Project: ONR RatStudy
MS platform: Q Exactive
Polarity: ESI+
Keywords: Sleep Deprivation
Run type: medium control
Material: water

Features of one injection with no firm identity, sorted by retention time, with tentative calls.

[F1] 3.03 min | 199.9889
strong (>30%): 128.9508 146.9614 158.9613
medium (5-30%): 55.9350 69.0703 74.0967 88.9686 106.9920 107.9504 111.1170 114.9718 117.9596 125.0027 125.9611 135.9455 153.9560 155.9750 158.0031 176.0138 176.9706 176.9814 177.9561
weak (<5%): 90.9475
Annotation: Reads as inorganic or metal-containing ion.

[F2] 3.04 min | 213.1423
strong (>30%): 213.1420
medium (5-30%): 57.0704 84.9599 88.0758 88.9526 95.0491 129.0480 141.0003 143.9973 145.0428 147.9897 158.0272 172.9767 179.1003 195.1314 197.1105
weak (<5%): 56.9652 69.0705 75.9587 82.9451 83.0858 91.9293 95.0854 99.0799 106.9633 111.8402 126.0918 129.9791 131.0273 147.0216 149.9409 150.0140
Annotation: Mass differences fit H2O to 195.1314. Small ions: 95.0854 C7H11+, 83.0858 C6H11+, 69.0705 C5H9+, 57.0704 C4H9+.

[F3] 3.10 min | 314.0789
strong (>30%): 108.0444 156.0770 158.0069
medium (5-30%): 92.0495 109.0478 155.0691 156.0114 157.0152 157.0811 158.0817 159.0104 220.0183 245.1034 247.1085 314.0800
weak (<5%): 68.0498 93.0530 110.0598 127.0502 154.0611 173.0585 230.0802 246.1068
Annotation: Small ions: 158.0817 C7H12NO3+, 92.0495 C6H6N+.

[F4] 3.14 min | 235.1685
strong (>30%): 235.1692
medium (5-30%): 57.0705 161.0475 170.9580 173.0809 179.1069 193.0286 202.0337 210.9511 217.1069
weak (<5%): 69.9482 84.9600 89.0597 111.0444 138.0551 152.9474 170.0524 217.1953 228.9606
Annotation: The ion is C15H23O2+. A better scan would help confirm this.

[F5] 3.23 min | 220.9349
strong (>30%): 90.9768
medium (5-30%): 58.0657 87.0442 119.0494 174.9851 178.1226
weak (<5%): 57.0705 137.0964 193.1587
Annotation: Reads as inorganic or metal-containing ion. A better scan would help confirm this.

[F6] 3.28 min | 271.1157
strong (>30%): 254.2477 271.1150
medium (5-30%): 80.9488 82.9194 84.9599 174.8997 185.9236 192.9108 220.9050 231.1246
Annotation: Reads as inorganic or metal-containing ion. A better scan would help confirm this.

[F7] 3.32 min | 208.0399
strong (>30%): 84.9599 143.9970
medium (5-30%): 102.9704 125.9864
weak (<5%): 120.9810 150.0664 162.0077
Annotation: Likely calcium adduct ion: CaC7H10N3O2+.

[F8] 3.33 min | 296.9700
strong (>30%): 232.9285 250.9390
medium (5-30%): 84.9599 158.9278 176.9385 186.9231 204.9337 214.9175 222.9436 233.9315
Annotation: Reads as inorganic or metal-containing ion.

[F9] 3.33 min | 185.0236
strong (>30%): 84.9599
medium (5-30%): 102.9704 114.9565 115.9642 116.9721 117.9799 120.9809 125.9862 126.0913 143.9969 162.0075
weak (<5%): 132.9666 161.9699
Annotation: Reads as inorganic or metal-containing ion.

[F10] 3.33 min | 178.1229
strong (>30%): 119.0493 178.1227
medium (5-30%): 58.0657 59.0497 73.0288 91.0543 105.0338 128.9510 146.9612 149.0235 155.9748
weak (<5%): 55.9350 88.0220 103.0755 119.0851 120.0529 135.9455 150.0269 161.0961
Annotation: Tentatively trimethyl(phenacyl)azanium, C[N+](C)(C)CC(=O)c1ccccc1 (C11H16NO, [M]+).
Ranked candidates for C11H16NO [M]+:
  trimethyl(phenacyl)azanium, C[N+](C)(C)CC(=O)c1ccccc1 61%
  other 39%
Assigned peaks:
  178.1227: precursor
  119.0493: C8H7O+ (C3H9N lost)
  105.0338: C7H5O+ (C4H11N lost)
  91.0543: C7H7+ (C4H9NO lost)
  59.0497: C3H7O+ (C8H9N lost)
  58.0657: C3H8N+ (C8H8O lost)

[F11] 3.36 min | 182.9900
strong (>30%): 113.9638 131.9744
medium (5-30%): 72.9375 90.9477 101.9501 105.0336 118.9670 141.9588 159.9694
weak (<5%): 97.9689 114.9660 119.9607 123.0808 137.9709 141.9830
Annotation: Reads as inorganic or metal-containing ion.

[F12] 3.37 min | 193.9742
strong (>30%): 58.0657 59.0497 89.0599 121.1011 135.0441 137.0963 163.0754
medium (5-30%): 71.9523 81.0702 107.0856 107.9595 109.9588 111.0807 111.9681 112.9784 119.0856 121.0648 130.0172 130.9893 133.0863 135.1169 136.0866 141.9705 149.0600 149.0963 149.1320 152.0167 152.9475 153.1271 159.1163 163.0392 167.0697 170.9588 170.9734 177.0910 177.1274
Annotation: Not annotated.

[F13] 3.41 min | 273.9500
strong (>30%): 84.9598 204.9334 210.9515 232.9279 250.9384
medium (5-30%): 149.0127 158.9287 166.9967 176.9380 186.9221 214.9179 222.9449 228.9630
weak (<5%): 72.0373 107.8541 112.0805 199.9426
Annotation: Reads as inorganic or metal-containing ion.

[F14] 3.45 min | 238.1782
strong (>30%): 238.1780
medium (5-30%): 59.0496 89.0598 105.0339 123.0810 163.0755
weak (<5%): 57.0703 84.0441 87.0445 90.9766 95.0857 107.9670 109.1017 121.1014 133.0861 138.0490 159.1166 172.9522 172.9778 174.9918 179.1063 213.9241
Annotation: The ion is C12H25NNaO2+. This ion alone may not settle the call.

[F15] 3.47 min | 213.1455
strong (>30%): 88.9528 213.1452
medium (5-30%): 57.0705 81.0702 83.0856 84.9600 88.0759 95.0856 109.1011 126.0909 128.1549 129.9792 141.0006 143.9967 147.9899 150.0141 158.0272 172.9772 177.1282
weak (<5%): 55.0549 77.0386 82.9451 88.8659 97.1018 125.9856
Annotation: Tentative composition C10H22NaO3+. This ion alone may not settle the call.

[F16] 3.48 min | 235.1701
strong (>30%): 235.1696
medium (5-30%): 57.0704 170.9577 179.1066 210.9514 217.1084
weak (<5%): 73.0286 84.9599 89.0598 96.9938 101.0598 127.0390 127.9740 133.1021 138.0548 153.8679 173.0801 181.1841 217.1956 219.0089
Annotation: Likely 3,5-Ditert-butyl-4-hydroxybenzaldehyde, CC(C)(C)c1cc(C=O)cc(C(C)(C)C)c1O (C15H22O2, [M+H]+).
Ranked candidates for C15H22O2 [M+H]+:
  3,5-Ditert-butyl-4-hydroxybenzaldehyde, CC(C)(C)c1cc(C=O)cc(C(C)(C)C)c1O 75%
  3,5-Di-tert-butylsalicylaldehyde, CC(C)(C)c1cc(C=O)c(O)c(C(C)(C)C)c1 10%
  other 15%
Assigned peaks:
  235.1696: precursor
  179.1066: C11H15O2+ (*c1cc(C=O)cc(C(C)(C)C)c1O)
  133.1021: C10H13+ (C5H10O2 lost)
  101.0598: C5H9O2+ (C10H14 lost)
  73.0286: C3H5O2+ (C12H18 lost)
  57.0704: C4H9+ (*C(C)(C)C)
